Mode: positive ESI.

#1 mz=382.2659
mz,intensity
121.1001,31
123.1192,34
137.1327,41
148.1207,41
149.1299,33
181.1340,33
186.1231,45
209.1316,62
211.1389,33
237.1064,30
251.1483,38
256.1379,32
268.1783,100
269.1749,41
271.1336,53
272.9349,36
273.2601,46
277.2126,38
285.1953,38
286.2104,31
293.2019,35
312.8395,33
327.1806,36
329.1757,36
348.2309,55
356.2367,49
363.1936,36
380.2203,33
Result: Small ions: 137.1327 C10H17+. RT 375 s.

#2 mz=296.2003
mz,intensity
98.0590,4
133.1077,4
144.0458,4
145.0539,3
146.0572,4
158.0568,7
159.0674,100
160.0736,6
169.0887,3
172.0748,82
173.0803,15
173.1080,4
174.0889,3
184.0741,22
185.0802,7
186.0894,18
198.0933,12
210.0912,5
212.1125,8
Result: Ion formula C20H26NO+; adduct and structure open. This scan alone may not settle the call. Estimated probability 0.92. RT 394 s.
Peak formulas, by exact mass: 159.0674 C10H9NO+•; 172.0748 C11H10NO+; 210.0912 C14H12NO+ (loss of C6H14)

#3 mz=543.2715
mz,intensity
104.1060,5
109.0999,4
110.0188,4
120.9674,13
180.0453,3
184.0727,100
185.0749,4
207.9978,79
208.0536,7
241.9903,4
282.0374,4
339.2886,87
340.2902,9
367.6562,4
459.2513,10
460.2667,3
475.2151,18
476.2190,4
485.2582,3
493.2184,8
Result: Candidate ion formulas, none certain: C26H43N2O8S+ (score 0.18, explains 72%). RT 405 s.

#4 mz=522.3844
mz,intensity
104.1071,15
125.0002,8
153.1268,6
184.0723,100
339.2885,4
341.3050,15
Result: Small ions: 153.1268 C10H17O+, 104.1071 C5H14NO+. Possible markers: 104.1071 (choline). RT 445 s.

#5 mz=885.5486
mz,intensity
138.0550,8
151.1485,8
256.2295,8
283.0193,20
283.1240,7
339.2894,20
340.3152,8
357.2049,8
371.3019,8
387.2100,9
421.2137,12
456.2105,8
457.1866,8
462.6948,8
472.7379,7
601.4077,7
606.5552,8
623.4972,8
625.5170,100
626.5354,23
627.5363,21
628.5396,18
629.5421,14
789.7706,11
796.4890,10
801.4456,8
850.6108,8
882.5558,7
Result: A weak lead: PI 38:5, C47H81O13P, [M+H]+. This scan alone may not settle the call. Estimated probability 0.55. RT 462 s.
Peak formulas, by exact mass: 151.1485 C11H19+; 339.2894 C21H39O3+; 357.2049 C22H29O4+; 387.2100 C30H27+; 623.4972 C34H72O7P+; 628.5396 C41H72O4+•

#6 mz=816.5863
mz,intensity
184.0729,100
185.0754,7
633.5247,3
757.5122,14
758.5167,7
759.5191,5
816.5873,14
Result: Best ion formula, uncertain: C46H84NNaO7P+. Likely class: Glycerophospholipids. Estimated probability 0.85. RT 494 s.
Peak formulas, by exact mass: 757.5122 C43H75NaO7P+ (loss of C3H9N); 816.5873 precursor

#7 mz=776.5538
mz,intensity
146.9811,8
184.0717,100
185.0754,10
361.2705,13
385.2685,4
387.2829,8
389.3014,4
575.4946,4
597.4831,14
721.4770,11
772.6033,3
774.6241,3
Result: Ion formula C45H79NO7P+; adduct and structure open. Likely class: Glycerophospholipids. This scan alone may not settle the call. Estimated probability 0.91. RT 524 s.
Peak formulas, by exact mass: 184.0717 C9H12O4+•; 597.4831 C32H70O7P+

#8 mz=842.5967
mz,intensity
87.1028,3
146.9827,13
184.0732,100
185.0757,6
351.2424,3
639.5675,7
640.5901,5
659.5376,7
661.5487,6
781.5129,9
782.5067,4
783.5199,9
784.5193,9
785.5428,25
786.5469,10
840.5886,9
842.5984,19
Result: Best ion formula, uncertain: C48H86NNaO7P+. This ion alone may not settle the call. Estimated probability 0.70. RT 536 s.
Peak formulas, by exact mass: 785.5428 C45H79NaO7P+ (loss of C3H7N); 842.5984 precursor

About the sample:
Organism: Homo sapiens
Instrument: maXis
Run details: method: Bruker maXis Impact II, C18 reversed-phase LC-MS/MS; extract: ethyl acetate and methanol; clinical group: cystic fibrosis; material: sputum
Project: Longitudinal CF Sputum Samples
